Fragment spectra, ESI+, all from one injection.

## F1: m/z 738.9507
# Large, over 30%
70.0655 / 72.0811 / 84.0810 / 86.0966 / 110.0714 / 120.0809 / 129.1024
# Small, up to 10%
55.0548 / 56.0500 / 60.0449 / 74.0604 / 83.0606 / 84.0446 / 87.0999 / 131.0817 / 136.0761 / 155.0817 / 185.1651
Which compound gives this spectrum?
By mass alone: 155.0817 C7H11N2O2+, 136.0761 C8H10NO+, 131.0817 C5H11N2O2+, 129.1024 C6H13N2O+, 120.0809 C8H10N+, 110.0714 C5H8N3+, 86.0966 C5H12N+, 84.0810 C5H10N+, 84.0446 C4H6NO+, 83.0606 C4H7N2+, 74.0604 C3H8NO+, 72.0811 C4H10N+, 70.0655 C4H8N+, 60.0449 C2H6NO+, 55.0548 C4H7+. Possible markers: 120.0809 (phenylalanine immonium), 110.0714 (histidine immonium), 86.0966 (leucine or isoleucine immonium). Elutes at 262 s.

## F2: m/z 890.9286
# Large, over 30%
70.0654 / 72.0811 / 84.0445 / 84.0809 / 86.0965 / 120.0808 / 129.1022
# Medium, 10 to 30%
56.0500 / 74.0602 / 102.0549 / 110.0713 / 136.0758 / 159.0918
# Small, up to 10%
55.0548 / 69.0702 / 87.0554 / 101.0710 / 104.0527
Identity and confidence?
By mass alone: 159.0918 C10H11N2+, 120.0808 C8H10N+, 110.0713 C5H8N3+, 102.0549 C4H8NO2+, 101.0710 C4H9N2O+, 87.0554 C3H7N2O+, 86.0965 C5H12N+, 84.0809 C5H10N+, 84.0445 C4H6NO+, 74.0602 C3H8NO+, 72.0811 C4H10N+, 70.0654 C4H8N+, 69.0702 C5H9+, 56.0500 C3H6N+, 55.0548 C4H7+. Possible markers: 120.0808 (phenylalanine immonium), 110.0713 (histidine immonium), 86.0965 (leucine or isoleucine immonium). Elutes at 282 s.

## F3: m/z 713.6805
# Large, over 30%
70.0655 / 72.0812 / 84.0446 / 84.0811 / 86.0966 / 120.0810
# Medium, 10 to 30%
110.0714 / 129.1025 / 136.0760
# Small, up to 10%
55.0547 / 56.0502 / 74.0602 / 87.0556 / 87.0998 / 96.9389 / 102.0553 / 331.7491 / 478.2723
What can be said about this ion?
By mass alone: 136.0760 C8H10NO+, 129.1025 C6H13N2O+, 120.0810 C8H10N+, 110.0714 C5H8N3+, 102.0553 C4H8NO2+, 86.0966 C5H12N+, 84.0811 C5H10N+, 84.0446 C4H6NO+, 72.0812 C4H10N+, 70.0655 C4H8N+, 56.0502 C3H6N+, 55.0547 C4H7+. Possible markers: 136.0760 (tyrosine immonium), 120.0810 (phenylalanine immonium), 110.0714 (histidine immonium). Elutes at 304 s.

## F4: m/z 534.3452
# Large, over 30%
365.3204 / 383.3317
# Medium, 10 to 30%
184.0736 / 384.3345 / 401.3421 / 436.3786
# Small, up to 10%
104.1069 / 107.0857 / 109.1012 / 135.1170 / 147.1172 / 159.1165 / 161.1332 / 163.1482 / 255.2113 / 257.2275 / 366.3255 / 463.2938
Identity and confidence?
Composition C27H52NO7S+; not identified further. A better scan would help confirm this. Elutes at 315 s.

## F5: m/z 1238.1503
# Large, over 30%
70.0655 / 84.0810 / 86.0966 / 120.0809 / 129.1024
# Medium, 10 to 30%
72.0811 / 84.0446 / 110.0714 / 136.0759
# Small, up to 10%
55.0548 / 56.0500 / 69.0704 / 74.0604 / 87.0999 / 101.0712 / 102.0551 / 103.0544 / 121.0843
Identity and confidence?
By mass alone: 136.0759 C8H10NO+, 129.1024 C6H13N2O+, 120.0809 C8H10N+, 110.0714 C5H8N3+, 103.0544 C8H7+, 102.0551 C4H8NO2+, 101.0712 C4H9N2O+, 86.0966 C5H12N+, 84.0810 C5H10N+, 84.0446 C4H6NO+, 74.0604 C3H8NO+, 72.0811 C4H10N+, 70.0655 C4H8N+, 69.0704 C5H9+, 56.0500 C3H6N+, 55.0548 C4H7+. Possible markers: 136.0759 (tyrosine immonium), 120.0809 (phenylalanine immonium), 110.0714 (histidine immonium). Elutes at 271 s.

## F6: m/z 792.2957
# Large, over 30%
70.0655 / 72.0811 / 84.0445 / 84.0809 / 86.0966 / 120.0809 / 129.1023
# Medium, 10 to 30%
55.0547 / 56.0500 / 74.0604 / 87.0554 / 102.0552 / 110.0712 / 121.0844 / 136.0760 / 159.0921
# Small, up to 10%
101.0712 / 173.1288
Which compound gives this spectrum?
By mass alone: 173.1288 C8H17N2O2+, 159.0921 C10H11N2+, 136.0760 C8H10NO+, 120.0809 C8H10N+, 110.0712 C5H8N3+, 102.0552 C4H8NO2+, 101.0712 C4H9N2O+, 87.0554 C3H7N2O+, 86.0966 C5H12N+, 84.0809 C5H10N+, 84.0445 C4H6NO+, 74.0604 C3H8NO+, 72.0811 C4H10N+, 70.0655 C4H8N+, 56.0500 C3H6N+, 55.0547 C4H7+. Possible markers: 159.0921 (tryptophan immonium), 136.0760 (tyrosine immonium), 120.0809 (phenylalanine immonium). Elutes at 343 s.

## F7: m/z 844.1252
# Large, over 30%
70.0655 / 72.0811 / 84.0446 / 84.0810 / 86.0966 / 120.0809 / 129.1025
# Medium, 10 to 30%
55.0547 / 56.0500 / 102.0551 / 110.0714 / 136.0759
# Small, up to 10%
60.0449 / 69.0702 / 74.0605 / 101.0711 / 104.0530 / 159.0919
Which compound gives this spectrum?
By mass alone: 159.0919 C10H11N2+, 136.0759 C8H10NO+, 129.1025 C6H13N2O+, 120.0809 C8H10N+, 110.0714 C5H8N3+, 102.0551 C4H8NO2+, 101.0711 C4H9N2O+, 86.0966 C5H12N+, 84.0810 C5H10N+, 84.0446 C4H6NO+, 74.0605 C3H8NO+, 72.0811 C4H10N+, 70.0655 C4H8N+, 69.0702 C5H9+, 60.0449 C2H6NO+, 56.0500 C3H6N+, 55.0547 C4H7+. Possible markers: 136.0759 (tyrosine immonium), 120.0809 (phenylalanine immonium), 110.0714 (histidine immonium). Elutes at 299 s.

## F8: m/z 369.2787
# Large, over 30%
369.2797 [precursor]
# Medium, 10 to 30%
81.0701 [C6H9+] / 95.0856 [C7H11+] / 105.0696 [C8H9+] / 107.0855 [C8H11+] / 115.0754 [C6H11O2+] / 119.0857 [C9H11+] / 145.1010 [C11H13+] / 147.1167 [C11H15+] / 159.1169 [C12H15+] / 161.1325 [C12H17+] / 185.1329 [C14H17+] / 199.1480 [C15H19+] / 213.1638 [C16H21+] / 227.1435 [C16H19O+] / 227.1800 [C17H23+] / 319.2429 [C24H31+] / 337.2525 [C24H33O+]
Best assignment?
C25H37O2+; most likely C25H40O4 as [M+H-2H2O]+. No structure assigned. Likely class: Steroids and steroid derivatives. (p = 0.86). Elutes at 342 s.

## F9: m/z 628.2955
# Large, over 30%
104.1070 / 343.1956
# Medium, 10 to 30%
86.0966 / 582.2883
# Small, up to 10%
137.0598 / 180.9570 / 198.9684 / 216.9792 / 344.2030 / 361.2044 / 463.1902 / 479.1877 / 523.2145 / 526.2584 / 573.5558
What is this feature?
By mass alone: 104.1070 C5H14NO+, 86.0966 C5H12N+. Possible markers: 104.1070 (choline), 86.0966 (leucine or isoleucine immonium). Elutes at 358 s.

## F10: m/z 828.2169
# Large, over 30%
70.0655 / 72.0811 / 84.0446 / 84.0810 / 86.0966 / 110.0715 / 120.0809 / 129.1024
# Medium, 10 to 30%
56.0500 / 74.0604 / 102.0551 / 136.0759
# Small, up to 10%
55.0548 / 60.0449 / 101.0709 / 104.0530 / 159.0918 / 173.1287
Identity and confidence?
By mass alone: 159.0918 C10H11N2+, 136.0759 C8H10NO+, 129.1024 C6H13N2O+, 120.0809 C8H10N+, 110.0715 C5H8N3+, 102.0551 C4H8NO2+, 101.0709 C4H9N2O+, 86.0966 C5H12N+, 84.0810 C5H10N+, 84.0446 C4H6NO+, 74.0604 C3H8NO+, 72.0811 C4H10N+, 70.0655 C4H8N+, 60.0449 C2H6NO+, 56.0500 C3H6N+, 55.0548 C4H7+. Possible markers: 136.0759 (tyrosine immonium), 120.0809 (phenylalanine immonium), 110.0715 (histidine immonium). Elutes at 272 s.

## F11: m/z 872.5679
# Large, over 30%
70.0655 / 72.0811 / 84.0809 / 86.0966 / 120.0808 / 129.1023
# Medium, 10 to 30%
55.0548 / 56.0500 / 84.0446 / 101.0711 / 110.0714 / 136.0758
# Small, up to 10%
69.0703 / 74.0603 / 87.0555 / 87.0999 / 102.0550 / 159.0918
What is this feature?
By mass alone: 159.0918 C10H11N2+, 136.0758 C8H10NO+, 129.1023 C6H13N2O+, 120.0808 C8H10N+, 110.0714 C5H8N3+, 102.0550 C4H8NO2+, 101.0711 C4H9N2O+, 87.0555 C3H7N2O+, 86.0966 C5H12N+, 84.0809 C5H10N+, 84.0446 C4H6NO+, 74.0603 C3H8NO+, 72.0811 C4H10N+, 70.0655 C4H8N+, 69.0703 C5H9+, 56.0500 C3H6N+, 55.0548 C4H7+. Possible markers: 136.0758 (tyrosine immonium), 120.0808 (phenylalanine immonium), 110.0714 (histidine immonium). Elutes at 281 s.

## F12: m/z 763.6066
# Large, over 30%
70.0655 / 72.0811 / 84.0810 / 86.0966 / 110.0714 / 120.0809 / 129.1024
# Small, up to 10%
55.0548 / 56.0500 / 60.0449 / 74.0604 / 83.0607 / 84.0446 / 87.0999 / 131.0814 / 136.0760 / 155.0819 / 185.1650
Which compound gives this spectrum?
By mass alone: 155.0819 C7H11N2O2+, 136.0760 C8H10NO+, 131.0814 C5H11N2O2+, 129.1024 C6H13N2O+, 120.0809 C8H10N+, 110.0714 C5H8N3+, 86.0966 C5H12N+, 84.0810 C5H10N+, 84.0446 C4H6NO+, 83.0607 C4H7N2+, 74.0604 C3H8NO+, 72.0811 C4H10N+, 70.0655 C4H8N+, 60.0449 C2H6NO+, 56.0500 C3H6N+, 55.0548 C4H7+. Possible markers: 120.0809 (phenylalanine immonium), 110.0714 (histidine immonium), 86.0966 (leucine or isoleucine immonium). Elutes at 263 s.

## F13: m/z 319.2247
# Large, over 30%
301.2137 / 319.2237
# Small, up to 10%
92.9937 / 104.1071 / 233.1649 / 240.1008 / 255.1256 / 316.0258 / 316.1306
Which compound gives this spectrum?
Tentative composition C18H32NaO3+. Elutes at 380 s.

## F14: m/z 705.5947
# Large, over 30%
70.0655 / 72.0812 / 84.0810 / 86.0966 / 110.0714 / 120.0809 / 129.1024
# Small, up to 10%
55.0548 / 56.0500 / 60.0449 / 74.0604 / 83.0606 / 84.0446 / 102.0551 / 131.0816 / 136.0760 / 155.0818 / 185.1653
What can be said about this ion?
By mass alone: 155.0818 C7H11N2O2+, 136.0760 C8H10NO+, 131.0816 C5H11N2O2+, 129.1024 C6H13N2O+, 120.0809 C8H10N+, 110.0714 C5H8N3+, 102.0551 C4H8NO2+, 86.0966 C5H12N+, 84.0810 C5H10N+, 84.0446 C4H6NO+, 83.0606 C4H7N2+, 74.0604 C3H8NO+, 72.0812 C4H10N+, 70.0655 C4H8N+, 60.0449 C2H6NO+, 56.0500 C3H6N+, 55.0548 C4H7+. Possible markers: 120.0809 (phenylalanine immonium), 110.0714 (histidine immonium), 86.0966 (leucine or isoleucine immonium). Elutes at 262 s.

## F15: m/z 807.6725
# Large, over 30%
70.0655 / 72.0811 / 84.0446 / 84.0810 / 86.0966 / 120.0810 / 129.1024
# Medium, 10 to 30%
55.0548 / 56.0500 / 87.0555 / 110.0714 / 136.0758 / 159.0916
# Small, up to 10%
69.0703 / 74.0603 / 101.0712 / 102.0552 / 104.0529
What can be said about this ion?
By mass alone: 159.0916 C10H11N2+, 136.0758 C8H10NO+, 129.1024 C6H13N2O+, 120.0810 C8H10N+, 110.0714 C5H8N3+, 102.0552 C4H8NO2+, 101.0712 C4H9N2O+, 87.0555 C3H7N2O+, 86.0966 C5H12N+, 84.0810 C5H10N+, 84.0446 C4H6NO+, 74.0603 C3H8NO+, 72.0811 C4H10N+, 70.0655 C4H8N+, 69.0703 C5H9+, 56.0500 C3H6N+, 55.0548 C4H7+. Possible markers: 136.0758 (tyrosine immonium), 120.0810 (phenylalanine immonium), 110.0714 (histidine immonium). Elutes at 310 s.

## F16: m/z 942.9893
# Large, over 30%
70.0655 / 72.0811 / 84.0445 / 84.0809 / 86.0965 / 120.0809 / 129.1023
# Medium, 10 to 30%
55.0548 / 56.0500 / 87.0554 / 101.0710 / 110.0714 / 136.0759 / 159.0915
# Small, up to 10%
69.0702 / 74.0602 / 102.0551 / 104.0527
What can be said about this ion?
By mass alone: 159.0915 C10H11N2+, 136.0759 C8H10NO+, 120.0809 C8H10N+, 110.0714 C5H8N3+, 102.0551 C4H8NO2+, 101.0710 C4H9N2O+, 87.0554 C3H7N2O+, 86.0965 C5H12N+, 84.0809 C5H10N+, 84.0445 C4H6NO+, 74.0602 C3H8NO+, 72.0811 C4H10N+, 70.0655 C4H8N+, 69.0702 C5H9+, 56.0500 C3H6N+, 55.0548 C4H7+. Possible markers: 136.0759 (tyrosine immonium), 120.0809 (phenylalanine immonium), 110.0714 (histidine immonium). Elutes at 281 s.

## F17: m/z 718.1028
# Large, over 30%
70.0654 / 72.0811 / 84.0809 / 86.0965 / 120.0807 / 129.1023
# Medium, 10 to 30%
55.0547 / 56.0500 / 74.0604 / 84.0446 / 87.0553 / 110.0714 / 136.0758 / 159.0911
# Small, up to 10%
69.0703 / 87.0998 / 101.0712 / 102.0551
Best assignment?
By mass alone: 159.0911 C10H11N2+, 136.0758 C8H10NO+, 120.0807 C8H10N+, 110.0714 C5H8N3+, 102.0551 C4H8NO2+, 101.0712 C4H9N2O+, 87.0553 C3H7N2O+, 86.0965 C5H12N+, 84.0809 C5H10N+, 84.0446 C4H6NO+, 74.0604 C3H8NO+, 72.0811 C4H10N+, 70.0654 C4H8N+, 69.0703 C5H9+, 56.0500 C3H6N+, 55.0547 C4H7+. Possible markers: 136.0758 (tyrosine immonium), 120.0807 (phenylalanine immonium), 110.0714 (histidine immonium). Elutes at 278 s.

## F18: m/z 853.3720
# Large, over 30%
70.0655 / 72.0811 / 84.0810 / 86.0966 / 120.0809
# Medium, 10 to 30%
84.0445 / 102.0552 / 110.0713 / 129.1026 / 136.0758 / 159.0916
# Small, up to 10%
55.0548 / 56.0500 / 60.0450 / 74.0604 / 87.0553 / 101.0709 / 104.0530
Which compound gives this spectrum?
By mass alone: 159.0916 C10H11N2+, 136.0758 C8H10NO+, 129.1026 C6H13N2O+, 120.0809 C8H10N+, 110.0713 C5H8N3+, 102.0552 C4H8NO2+, 101.0709 C4H9N2O+, 87.0553 C3H7N2O+, 86.0966 C5H12N+, 84.0810 C5H10N+, 84.0445 C4H6NO+, 74.0604 C3H8NO+, 72.0811 C4H10N+, 70.0655 C4H8N+, 56.0500 C3H6N+. Possible markers: 136.0758 (tyrosine immonium), 120.0809 (phenylalanine immonium), 110.0713 (histidine immonium). Elutes at 322 s.

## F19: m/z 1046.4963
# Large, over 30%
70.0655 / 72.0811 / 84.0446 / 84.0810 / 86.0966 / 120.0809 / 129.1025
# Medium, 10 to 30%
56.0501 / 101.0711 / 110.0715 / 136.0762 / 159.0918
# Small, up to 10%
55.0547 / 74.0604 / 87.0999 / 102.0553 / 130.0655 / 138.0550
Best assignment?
By mass alone: 159.0918 C10H11N2+, 138.0550 C7H8NO2+, 136.0762 C8H10NO+, 129.1025 C6H13N2O+, 120.0809 C8H10N+, 102.0553 C4H8NO2+, 101.0711 C4H9N2O+, 86.0966 C5H12N+, 84.0810 C5H10N+, 84.0446 C4H6NO+, 74.0604 C3H8NO+, 72.0811 C4H10N+, 70.0655 C4H8N+, 56.0501 C3H6N+, 55.0547 C4H7+. Possible markers: 136.0762 (tyrosine immonium), 120.0809 (phenylalanine immonium), 86.0966 (leucine or isoleucine immonium). Elutes at 315 s.

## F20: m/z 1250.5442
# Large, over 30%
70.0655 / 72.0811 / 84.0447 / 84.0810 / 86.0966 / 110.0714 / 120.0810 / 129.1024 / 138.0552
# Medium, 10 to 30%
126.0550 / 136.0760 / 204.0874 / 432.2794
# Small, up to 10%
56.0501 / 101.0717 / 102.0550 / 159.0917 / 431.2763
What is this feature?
By mass alone: 159.0917 C10H11N2+, 138.0552 C7H8NO2+, 136.0760 C8H10NO+, 129.1024 C6H13N2O+, 120.0810 C8H10N+, 110.0714 C5H8N3+, 102.0550 C4H8NO2+, 101.0717 C4H9N2O+, 86.0966 C5H12N+, 84.0810 C5H10N+, 84.0447 C4H6NO+, 72.0811 C4H10N+, 70.0655 C4H8N+, 56.0501 C3H6N+. Possible markers: 136.0760 (tyrosine immonium), 120.0810 (phenylalanine immonium), 110.0714 (histidine immonium). Elutes at 297 s.

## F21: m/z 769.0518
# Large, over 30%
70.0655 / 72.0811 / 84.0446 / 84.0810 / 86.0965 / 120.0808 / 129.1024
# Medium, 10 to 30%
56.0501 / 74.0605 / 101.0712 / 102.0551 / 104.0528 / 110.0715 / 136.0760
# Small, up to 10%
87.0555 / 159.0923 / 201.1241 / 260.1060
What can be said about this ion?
By mass alone: 159.0923 C10H11N2+, 136.0760 C8H10NO+, 129.1024 C6H13N2O+, 120.0808 C8H10N+, 102.0551 C4H8NO2+, 101.0712 C4H9N2O+, 87.0555 C3H7N2O+, 86.0965 C5H12N+, 84.0810 C5H10N+, 84.0446 C4H6NO+, 74.0605 C3H8NO+, 72.0811 C4H10N+, 70.0655 C4H8N+, 56.0501 C3H6N+. Possible markers: 136.0760 (tyrosine immonium), 120.0808 (phenylalanine immonium), 86.0965 (leucine or isoleucine immonium). Elutes at 330 s.

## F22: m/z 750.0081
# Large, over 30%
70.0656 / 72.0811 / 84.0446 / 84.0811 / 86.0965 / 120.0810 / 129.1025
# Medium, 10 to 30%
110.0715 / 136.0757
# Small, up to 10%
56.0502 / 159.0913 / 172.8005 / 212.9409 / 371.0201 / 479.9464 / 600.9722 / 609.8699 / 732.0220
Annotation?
By mass alone: 159.0913 C10H11N2+, 129.1025 C6H13N2O+, 120.0810 C8H10N+, 86.0965 C5H12N+, 84.0811 C5H10N+, 84.0446 C4H6NO+, 72.0811 C4H10N+, 70.0656 C4H8N+, 56.0502 C3H6N+. Possible markers: 120.0810 (phenylalanine immonium), 86.0965 (leucine or isoleucine immonium), 84.0811 (lysine or pipecolate immonium). Elutes at 338 s.

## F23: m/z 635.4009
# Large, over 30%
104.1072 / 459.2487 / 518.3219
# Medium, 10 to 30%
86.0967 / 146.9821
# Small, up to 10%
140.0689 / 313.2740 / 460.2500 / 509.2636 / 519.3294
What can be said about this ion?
By mass alone: 104.1072 C5H14NO+, 86.0967 C5H12N+. Possible markers: 104.1072 (choline). Elutes at 376 s.

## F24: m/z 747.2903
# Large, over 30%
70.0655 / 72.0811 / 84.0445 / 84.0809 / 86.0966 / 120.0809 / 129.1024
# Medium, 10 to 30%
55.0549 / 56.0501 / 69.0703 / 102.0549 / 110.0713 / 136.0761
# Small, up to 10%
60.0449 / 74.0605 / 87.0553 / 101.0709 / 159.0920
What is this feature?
By mass alone: 136.0761 C8H10NO+, 129.1024 C6H13N2O+, 120.0809 C8H10N+, 110.0713 C5H8N3+, 102.0549 C4H8NO2+, 101.0709 C4H9N2O+, 87.0553 C3H7N2O+, 86.0966 C5H12N+, 84.0809 C5H10N+, 84.0445 C4H6NO+, 74.0605 C3H8NO+, 72.0811 C4H10N+, 70.0655 C4H8N+, 69.0703 C5H9+, 56.0501 C3H6N+, 55.0549 C4H7+. Possible markers: 136.0761 (tyrosine immonium), 120.0809 (phenylalanine immonium), 110.0713 (histidine immonium). Elutes at 299 s.

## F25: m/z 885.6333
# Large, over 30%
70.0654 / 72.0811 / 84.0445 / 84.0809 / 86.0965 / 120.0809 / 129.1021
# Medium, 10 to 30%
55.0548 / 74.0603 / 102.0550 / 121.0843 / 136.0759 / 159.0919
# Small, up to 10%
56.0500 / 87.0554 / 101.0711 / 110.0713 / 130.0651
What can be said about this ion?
By mass alone: 159.0919 C10H11N2+, 136.0759 C8H10NO+, 130.0651 C9H8N+, 120.0809 C8H10N+, 110.0713 C5H8N3+, 102.0550 C4H8NO2+, 101.0711 C4H9N2O+, 87.0554 C3H7N2O+, 86.0965 C5H12N+, 84.0809 C5H10N+, 84.0445 C4H6NO+, 74.0603 C3H8NO+, 72.0811 C4H10N+, 70.0654 C4H8N+, 56.0500 C3H6N+, 55.0548 C4H7+. Possible markers: 159.0919 (tryptophan immonium), 136.0759 (tyrosine immonium), 120.0809 (phenylalanine immonium). Elutes at 348 s.
